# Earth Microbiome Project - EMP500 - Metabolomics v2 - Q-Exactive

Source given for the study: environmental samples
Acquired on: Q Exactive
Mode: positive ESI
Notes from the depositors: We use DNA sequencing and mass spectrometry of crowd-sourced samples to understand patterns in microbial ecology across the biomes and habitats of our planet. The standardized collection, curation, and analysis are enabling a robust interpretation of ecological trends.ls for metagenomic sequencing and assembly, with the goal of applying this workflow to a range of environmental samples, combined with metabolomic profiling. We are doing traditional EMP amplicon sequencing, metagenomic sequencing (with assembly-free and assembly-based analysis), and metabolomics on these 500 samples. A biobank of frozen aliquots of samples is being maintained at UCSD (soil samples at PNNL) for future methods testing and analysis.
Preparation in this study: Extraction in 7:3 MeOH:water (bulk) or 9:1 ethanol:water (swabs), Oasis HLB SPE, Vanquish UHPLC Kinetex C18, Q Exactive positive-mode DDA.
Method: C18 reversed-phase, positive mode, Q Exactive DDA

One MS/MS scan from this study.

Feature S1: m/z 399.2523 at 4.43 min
MAJOR [33-100%]: [79.0545 [C6H7+] 81.0700 [C6H9+] 131.0857 [C10H11+] 169.1003 [C13H13+] 223.1481 [C17H19+] 265.1948 [C20H25+] 289.1945 [C22H25+] 307.2057 [C22H27O+ (loss of C3H8O3)] 381.2036 399.2552 [C25H35O4+ precursor]]
Annotation: Ion formula probably C25H35O4+.
